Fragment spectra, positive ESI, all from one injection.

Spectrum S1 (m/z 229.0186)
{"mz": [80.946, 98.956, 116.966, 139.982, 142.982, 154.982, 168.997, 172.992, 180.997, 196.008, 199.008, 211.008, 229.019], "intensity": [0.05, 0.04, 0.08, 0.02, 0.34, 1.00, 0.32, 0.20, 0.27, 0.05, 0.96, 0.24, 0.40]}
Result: Losses from the precursor: H2O to 211.008, CH2O to 199.008, C2H4O2 to 168.997. Retention time: 1.9 min.

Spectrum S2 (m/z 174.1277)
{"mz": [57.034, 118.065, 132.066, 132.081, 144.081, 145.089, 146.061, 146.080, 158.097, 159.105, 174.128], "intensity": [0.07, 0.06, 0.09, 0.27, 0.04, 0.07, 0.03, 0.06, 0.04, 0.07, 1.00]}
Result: Likely 2,2,4-Trimethyl-1,2-dihydroquinoline, CC1=CC(C)(C)Nc2ccccc21 (C12H15N, [M+H]+). Estimated probability 0.82. Retention time: 2.0 min.
Ranked candidates for C12H15N [M+H]+: 82% 2,2,4-Trimethyl-1,2-dihydroquinoline, CC1=CC(C)(C)Nc2ccccc21 | 18% something else
Peak assignments: 118.065 C8H8N+ (C4H8 lost) | 132.081 C9H10N+ (C3H6 lost) | 144.081 C10H10N+ (C2H6 lost) | 145.089 C10H11N+• | 158.097 C11H12N+ (CH4 lost) | 159.105 C11H13N+• | 174.128 C12H16N+ precursor

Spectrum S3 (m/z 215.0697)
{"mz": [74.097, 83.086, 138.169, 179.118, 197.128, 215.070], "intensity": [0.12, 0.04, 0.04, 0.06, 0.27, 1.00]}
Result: Fragments with one fitting formula: 74.097 C4H12N+. Retention time: 1.9 min.

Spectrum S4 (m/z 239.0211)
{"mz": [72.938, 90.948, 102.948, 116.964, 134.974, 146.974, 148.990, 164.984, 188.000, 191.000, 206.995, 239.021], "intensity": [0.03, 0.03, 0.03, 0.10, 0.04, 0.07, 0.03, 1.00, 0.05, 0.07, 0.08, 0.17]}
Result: Probably not a sample metabolite as such: iron adduct ion, FeC6H15O6+. Estimated probability 0.93. Retention time: 1.9 min.

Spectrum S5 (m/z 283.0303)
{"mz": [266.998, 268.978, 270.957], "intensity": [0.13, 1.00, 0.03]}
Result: Reads as inorganic or metal-containing ion. Estimated probability 0.80. Retention time: 1.9 min.

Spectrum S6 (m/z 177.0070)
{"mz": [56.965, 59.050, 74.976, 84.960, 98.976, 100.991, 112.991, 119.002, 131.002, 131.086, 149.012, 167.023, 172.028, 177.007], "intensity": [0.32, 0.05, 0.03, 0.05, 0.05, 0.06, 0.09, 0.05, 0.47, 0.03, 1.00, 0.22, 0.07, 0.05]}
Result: Probably not a sample metabolite as such: calcium adduct ion, CaC4H9O5+. Estimated probability 0.97. Retention time: 2.0 min.

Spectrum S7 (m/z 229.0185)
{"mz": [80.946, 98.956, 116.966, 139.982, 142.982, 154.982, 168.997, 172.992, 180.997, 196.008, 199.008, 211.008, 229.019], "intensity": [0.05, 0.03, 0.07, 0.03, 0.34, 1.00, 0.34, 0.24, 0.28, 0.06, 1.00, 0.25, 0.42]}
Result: Losses from the precursor: H2O to 211.008, CH2O to 199.008, C2H4O2 to 168.997. Retention time: 2.0 min.

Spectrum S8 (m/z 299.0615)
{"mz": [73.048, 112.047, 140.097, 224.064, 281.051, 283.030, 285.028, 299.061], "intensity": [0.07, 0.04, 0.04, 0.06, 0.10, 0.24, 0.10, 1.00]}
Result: Reads as metal adduct ion. Estimated probability 0.52. Retention time: 2.0 min.

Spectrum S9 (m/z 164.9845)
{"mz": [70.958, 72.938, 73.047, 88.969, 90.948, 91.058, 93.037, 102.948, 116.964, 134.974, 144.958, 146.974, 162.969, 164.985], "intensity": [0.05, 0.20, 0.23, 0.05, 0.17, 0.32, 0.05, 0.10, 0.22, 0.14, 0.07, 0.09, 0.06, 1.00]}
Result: Reads as inorganic or metal-containing ion. Estimated probability 0.80. Retention time: 1.9 min.

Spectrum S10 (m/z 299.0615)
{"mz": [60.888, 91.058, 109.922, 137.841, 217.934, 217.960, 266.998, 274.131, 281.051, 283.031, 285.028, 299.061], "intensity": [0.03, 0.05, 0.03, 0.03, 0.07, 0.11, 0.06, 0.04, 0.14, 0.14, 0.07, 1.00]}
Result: Reads as metal adduct ion. This scan alone may not settle the call. Estimated probability 0.73. Retention time: 2.0 min.

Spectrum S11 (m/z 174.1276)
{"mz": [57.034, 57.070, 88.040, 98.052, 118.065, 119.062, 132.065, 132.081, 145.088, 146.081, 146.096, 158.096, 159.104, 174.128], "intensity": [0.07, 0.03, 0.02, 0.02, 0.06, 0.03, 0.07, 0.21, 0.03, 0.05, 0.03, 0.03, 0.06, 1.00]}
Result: Likely 2,2,4-Trimethyl-1,2-dihydroquinoline, CC1=CC(C)(C)Nc2ccccc21 (C12H15N, [M+H]+). Estimated probability 0.81. Retention time: 1.9 min.
Ranked candidates for C12H15N [M+H]+: 81% 2,2,4-Trimethyl-1,2-dihydroquinoline, CC1=CC(C)(C)Nc2ccccc21 | 19% something else
Peak assignments: 57.070 C4H9+ | 118.065 C8H8N+ (C4H8 lost) | 132.081 C9H10N+ (C3H6 lost) | 145.088 C10H11N+• | 146.096 C10H12N+ (C2H4 lost) | 158.096 C11H12N+ (CH4 lost) | 159.104 C11H13N+• | 174.128 C12H16N+ precursor

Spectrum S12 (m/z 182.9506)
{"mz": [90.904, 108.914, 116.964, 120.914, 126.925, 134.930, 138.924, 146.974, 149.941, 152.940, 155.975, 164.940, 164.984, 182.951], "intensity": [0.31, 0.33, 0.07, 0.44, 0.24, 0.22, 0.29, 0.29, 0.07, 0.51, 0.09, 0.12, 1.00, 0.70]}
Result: Reads as inorganic or metal-containing ion. Estimated probability 0.80. Retention time: 2.0 min.

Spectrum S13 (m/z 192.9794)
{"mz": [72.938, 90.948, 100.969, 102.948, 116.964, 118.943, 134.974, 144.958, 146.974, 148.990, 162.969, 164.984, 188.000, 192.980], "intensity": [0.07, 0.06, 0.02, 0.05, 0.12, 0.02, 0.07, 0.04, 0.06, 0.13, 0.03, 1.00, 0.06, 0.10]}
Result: Reads as inorganic or metal-containing ion. Estimated probability 0.80. Retention time: 2.0 min.

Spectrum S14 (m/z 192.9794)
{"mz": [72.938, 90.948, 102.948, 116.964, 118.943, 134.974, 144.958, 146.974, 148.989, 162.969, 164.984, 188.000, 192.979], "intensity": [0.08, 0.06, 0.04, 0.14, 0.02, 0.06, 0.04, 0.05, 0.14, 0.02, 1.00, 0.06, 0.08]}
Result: Reads as inorganic or metal-containing ion. Estimated probability 0.80. Retention time: 2.0 min.

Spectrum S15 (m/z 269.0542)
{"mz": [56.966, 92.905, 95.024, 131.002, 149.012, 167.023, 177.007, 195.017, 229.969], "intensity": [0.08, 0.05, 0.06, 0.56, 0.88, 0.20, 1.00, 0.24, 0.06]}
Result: Reads as metal adduct ion. Estimated probability 0.77. Retention time: 2.0 min.

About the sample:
Mass spectrometer: Q Exactive HF
Preparation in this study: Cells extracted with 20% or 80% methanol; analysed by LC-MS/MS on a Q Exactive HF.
This injection: medium: BG11; extract: 80% methanol; run type: medium control
Dataset: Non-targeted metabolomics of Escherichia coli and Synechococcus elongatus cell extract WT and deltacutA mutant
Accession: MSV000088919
